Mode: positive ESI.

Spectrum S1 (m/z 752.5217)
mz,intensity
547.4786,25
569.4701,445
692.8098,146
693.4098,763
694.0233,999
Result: Tentative composition C40H76NNaO8P+. Some main peaks are unassigned, so the spectrum may be mixed. It comes off at 16.7 min.

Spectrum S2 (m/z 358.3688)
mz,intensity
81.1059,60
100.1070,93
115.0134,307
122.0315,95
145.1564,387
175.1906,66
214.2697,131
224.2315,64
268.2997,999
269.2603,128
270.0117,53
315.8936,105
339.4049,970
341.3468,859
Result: Composition C22H48NO2+; not identified further. Some main peaks are unassigned, so the spectrum may be mixed. It comes off at 18.2 min.

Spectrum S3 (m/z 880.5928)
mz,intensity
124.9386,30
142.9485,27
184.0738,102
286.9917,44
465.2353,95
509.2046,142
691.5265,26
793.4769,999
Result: Tentative composition C45H87NO13P+. A better scan would help confirm this. It comes off at 17.0 min.

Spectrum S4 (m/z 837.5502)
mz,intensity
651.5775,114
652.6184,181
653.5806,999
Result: Tentative composition C46H79NO10P+. Class: Glycerophospholipids. The selected precursor is its M+1 isotope peak. It comes off at 17.0 min.

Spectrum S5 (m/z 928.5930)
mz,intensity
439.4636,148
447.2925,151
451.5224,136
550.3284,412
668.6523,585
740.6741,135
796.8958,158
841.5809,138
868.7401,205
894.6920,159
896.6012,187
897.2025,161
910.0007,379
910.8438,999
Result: Tentative composition C49H87NO13P+. It comes off at 16.9 min.

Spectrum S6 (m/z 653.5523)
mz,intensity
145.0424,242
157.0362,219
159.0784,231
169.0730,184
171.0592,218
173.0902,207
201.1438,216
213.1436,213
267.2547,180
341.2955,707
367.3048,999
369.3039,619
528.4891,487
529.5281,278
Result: Composition C43H73O4+; not identified further. A better scan would help confirm this. Some main peaks are unassigned, so the spectrum may be mixed. It comes off at 17.4 min.

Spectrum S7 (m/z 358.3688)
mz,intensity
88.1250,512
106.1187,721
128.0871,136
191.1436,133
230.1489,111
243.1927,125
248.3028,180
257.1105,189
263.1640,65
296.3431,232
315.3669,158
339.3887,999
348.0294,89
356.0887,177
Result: Composition C22H48NO2+; not identified further. It comes off at 16.8 min.

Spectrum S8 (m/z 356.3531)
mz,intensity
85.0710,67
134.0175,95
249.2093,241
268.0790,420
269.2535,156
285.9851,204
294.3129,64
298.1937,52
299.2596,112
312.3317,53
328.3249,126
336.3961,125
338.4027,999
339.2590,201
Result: Composition C22H46NO2+; not identified further. Some main peaks are unassigned, so the spectrum may be mixed. It comes off at 16.1 min.

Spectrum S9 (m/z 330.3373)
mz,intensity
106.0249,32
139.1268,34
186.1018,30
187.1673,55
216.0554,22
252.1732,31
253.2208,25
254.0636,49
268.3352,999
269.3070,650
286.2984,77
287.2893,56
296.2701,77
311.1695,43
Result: Tentative composition C20H44NO2+. It comes off at 16.3 min.

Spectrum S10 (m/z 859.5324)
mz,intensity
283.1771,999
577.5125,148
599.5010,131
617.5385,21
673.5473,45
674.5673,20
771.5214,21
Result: Tentative composition C43H81NaO13P+. It comes off at 17.0 min.

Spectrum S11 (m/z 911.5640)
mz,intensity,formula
282.9438,694,
627.2871,25,
629.5328,289,C44H69O2+
651.5151,999,
669.5145,63,
Result: Ion C47H85NaO13P+, likely [M+Na]+ of C47H85O13P; structure open. A better scan would help confirm this. It comes off at 18.1 min.

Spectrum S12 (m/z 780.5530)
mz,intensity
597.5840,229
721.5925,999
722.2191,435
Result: Composition C42H80NNaO8P+; not identified further. A better scan would help confirm this. Some main peaks are unassigned, so the spectrum may be mixed. It comes off at 18.9 min.

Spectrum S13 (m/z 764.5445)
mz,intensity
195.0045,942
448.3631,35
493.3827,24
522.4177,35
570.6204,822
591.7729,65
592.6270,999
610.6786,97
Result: Tentative composition C40H79NO10P+. A better scan would help confirm this. Some main peaks are unassigned, so the spectrum may be mixed. It comes off at 16.4 min.

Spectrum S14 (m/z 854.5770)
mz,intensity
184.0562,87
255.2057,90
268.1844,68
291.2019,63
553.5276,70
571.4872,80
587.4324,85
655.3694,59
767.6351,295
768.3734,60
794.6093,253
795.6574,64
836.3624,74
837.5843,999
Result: Tentative composition C43H85NO13P+. A better scan would help confirm this. Some main peaks are unassigned, so the spectrum may be mixed. It comes off at 17.1 min.

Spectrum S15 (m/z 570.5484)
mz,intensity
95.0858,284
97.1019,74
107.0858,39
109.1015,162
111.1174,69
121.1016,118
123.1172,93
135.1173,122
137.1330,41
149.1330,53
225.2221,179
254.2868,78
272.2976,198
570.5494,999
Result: Fragments with one fitting formula: 149.1330 C11H17+, 137.1330 C10H17+, 135.1173 C10H15+, 123.1172 C9H15+, 121.1016 C9H13+, 111.1174 C8H15+, 109.1015 C8H13+, 107.0858 C8H11+, 97.1019 C7H13+, 95.0858 C7H11+. It comes off at 16.2 min.

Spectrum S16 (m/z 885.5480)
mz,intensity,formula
283.1908,999,C16H27O4+
603.5049,202,
625.5080,225,
643.5274,28,
Result: Tentative composition C45H83NaO13P+. A better scan would help confirm this. It comes off at 17.1 min.

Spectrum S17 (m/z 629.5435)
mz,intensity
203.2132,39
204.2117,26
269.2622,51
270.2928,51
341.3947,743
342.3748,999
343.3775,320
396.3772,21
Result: Tentative composition C41H71O4+. The selected precursor is its M+2 isotope peak. It comes off at 17.3 min.

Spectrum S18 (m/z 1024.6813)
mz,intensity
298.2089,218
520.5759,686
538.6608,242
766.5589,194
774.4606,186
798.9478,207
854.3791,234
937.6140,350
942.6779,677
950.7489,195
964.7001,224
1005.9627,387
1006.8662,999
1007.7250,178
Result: Tentative composition C52H98NO18+. A better scan would help confirm this. It comes off at 17.9 min.

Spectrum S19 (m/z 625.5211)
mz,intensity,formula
91.0545,184,C7H7+
93.0701,138,C7H9+
95.0858,306,C7H11+
105.0702,133,C8H9+
107.0859,109,C8H11+
109.1015,200,C8H13+
117.0702,112,C9H9+
119.0859,175,C9H11+
131.0860,208,C10H11+
133.1017,130,C10H13+
145.1016,113,C11H13+
201.1646,110,C15H21+
341.3060,999,C21H41O3+
625.5209,973,C41H69O4+ precursor
Result: Tentative composition C41H69O4+. It comes off at 16.0 min.

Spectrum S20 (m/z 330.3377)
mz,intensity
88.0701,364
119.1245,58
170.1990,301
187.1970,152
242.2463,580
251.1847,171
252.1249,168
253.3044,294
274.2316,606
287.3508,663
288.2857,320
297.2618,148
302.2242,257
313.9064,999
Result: Tentative composition C20H44NO2+. Some main peaks are unassigned, so the spectrum may be mixed. It comes off at 17.9 min.

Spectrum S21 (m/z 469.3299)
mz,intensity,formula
170.8904,71,
283.2572,21,
309.3785,30,
315.2290,52,
329.2129,999,C21H29O3+
337.3347,39,
376.9258,41,
408.3139,32,
411.9124,79,
433.3397,27,
437.2865,27,
451.4574,266,
455.4157,31,
Result: Tentative composition C28H46NaO4+. It comes off at 16.1 min.

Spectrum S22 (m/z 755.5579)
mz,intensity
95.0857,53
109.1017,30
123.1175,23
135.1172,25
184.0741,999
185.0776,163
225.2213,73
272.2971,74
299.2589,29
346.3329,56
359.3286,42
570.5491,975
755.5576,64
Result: Fragments with one fitting formula: 95.0857 C7H11+. Tentative formulas, best first: C45H75N2O7+ (85% of fragment height). It comes off at 16.3 min.

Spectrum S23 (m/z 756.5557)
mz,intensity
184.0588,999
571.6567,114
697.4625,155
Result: Tentative composition C42H79NO8P+. It comes off at 17.9 min.

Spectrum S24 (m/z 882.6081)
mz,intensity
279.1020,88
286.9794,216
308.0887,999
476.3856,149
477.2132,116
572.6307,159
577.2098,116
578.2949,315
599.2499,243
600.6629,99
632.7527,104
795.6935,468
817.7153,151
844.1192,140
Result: Tentative composition C45H89NO13P+. Another ion of the same compound would help confirm this. It comes off at 18.8 min.

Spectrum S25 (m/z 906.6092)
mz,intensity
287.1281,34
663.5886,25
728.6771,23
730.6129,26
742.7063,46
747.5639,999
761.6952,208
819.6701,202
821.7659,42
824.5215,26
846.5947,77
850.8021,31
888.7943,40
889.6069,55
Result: Tentative composition C47H89NO13P+. A better scan would help confirm this. It comes off at 18.3 min.

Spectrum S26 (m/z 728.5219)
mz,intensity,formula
146.9823,999,C2H5NaO4P+
211.2064,22,
413.2076,28,
441.2393,27,
523.4741,455,C33H63O4+
545.4561,503,C33H62NaO4+
669.4490,215,C35H67NaO8P+
728.5220,98,C38H76NNaO8P+ precursor
Result: Ion C38H76NNaO8P+, likely [M+Na]+ of C38H76NO8P; structure open. Class: Glycerophospholipids. It comes off at 18.3 min.

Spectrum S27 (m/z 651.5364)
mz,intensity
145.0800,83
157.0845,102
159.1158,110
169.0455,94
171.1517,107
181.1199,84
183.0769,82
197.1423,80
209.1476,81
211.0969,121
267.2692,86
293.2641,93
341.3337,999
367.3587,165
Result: Tentative composition C43H71O4+. A better scan would help confirm this. Some main peaks are unassigned, so the spectrum may be mixed. It comes off at 16.9 min.

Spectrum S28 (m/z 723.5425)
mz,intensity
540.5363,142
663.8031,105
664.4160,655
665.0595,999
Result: Composition C39H77N2NaO6P+; not identified further. A better scan would help confirm this. Some main peaks are unassigned, so the spectrum may be mixed. It comes off at 16.5 min.

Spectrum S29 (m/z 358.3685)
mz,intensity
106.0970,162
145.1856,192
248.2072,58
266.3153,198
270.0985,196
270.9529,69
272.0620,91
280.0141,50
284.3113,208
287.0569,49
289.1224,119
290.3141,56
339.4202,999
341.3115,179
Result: Tentative composition C22H48NO2+. It comes off at 16.4 min.

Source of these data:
Organism or sample type: Homo sapiens
Mass spectrometer: LTQ Orbitrap Velos
Study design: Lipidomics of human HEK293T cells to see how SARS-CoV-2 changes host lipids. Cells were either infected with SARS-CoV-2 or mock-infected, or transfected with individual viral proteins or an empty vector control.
Time: 48 h
Material: cells
Treatment: GFP plasmid
Strain: HEK293T
Data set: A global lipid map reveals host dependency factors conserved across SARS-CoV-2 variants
